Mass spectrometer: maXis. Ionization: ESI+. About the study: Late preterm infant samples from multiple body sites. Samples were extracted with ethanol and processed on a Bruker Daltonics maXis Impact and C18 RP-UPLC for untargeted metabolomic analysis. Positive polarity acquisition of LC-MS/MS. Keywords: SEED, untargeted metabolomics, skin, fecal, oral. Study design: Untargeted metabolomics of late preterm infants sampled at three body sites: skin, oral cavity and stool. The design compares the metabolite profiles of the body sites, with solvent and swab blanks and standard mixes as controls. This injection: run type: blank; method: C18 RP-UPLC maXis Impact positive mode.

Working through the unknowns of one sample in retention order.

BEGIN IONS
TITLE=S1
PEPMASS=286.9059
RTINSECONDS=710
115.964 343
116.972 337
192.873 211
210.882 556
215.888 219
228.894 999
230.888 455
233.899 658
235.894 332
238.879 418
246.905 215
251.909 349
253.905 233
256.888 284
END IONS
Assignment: Reads as inorganic or metal-containing ion.

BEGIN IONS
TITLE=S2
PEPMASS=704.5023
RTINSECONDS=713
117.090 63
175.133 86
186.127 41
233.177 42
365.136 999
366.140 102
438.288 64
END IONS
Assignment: Formula candidates: C41H71NO6P+ (100% of fragment height). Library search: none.

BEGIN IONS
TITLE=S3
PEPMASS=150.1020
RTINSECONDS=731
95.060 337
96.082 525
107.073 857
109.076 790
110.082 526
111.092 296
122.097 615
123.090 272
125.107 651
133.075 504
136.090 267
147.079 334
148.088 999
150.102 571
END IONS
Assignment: Tentative composition C8H12N3+.

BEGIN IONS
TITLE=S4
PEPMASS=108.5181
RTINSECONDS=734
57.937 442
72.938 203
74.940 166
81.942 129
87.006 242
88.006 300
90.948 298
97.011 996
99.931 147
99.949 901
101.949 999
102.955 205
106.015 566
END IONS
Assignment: Reads as inorganic or metal-containing ion. A better scan would help confirm this.

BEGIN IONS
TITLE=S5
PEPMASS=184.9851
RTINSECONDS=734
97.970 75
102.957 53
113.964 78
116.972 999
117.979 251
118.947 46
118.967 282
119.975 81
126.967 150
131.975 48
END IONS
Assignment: Reads as inorganic or metal-containing ion.

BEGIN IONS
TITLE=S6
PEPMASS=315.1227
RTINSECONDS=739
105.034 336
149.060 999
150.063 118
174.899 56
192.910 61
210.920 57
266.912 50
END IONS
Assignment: [M+H]+ of C18H18O5, probably Diethylene glycol dibenzoate, O=C(OCCOCCOC(=O)c1ccccc1)c1ccccc1. A better scan would help confirm this.
Peak formulas, by exact mass: 105.034 C7H5O+ benzoyl; 149.060 C9H9O2+ (piece *CCOC(=O)c1ccccc1)
Ranked candidates for C18H18O5 [M+H]+: 0.75 Diethylene glycol dibenzoate, O=C(OCCOCCOC(=O)c1ccccc1)c1ccccc1; 0.25 other

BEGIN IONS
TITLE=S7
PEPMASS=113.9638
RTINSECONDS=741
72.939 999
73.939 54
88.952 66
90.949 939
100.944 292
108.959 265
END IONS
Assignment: Reads as inorganic or metal-containing ion.

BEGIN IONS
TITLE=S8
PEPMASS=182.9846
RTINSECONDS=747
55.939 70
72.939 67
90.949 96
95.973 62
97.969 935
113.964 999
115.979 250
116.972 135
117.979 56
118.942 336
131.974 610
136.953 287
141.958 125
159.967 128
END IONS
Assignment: Reads as inorganic or metal-containing ion.

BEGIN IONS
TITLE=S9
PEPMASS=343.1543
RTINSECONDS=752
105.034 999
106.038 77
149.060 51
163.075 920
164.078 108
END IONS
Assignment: Tentatively Di(propylene glycol) dibenzoate, CC(COCC(C)OC(=O)c1ccccc1)OC(=O)c1ccccc1 (C20H22O5, [M+H]+).
Peak formulas, by exact mass: 105.034 C7H5O+; 149.060 C9H9O2+; 163.075 C10H11O2+
Ranked candidates for C20H22O5 [M+H]+: 0.60 Di(propylene glycol) dibenzoate, CC(COCC(C)OC(=O)c1ccccc1)OC(=O)c1ccccc1; 0.11 2-(2-benzoyloxypropoxy)propyl benzoate, CC(COC(=O)c1ccccc1)OCC(C)OC(=O)c1ccccc1; 0.10 3-(3-benzoyloxypropoxy)propyl benzoate, O=C(OCCCOCCCOC(=O)c1ccccc1)c1ccccc1; 0.09 2-(1-benzoyloxypropan-2-yloxy)propyl benzoate, CC(COC(=O)c1ccccc1)OC(C)COC(=O)c1ccccc1; 0.10 other
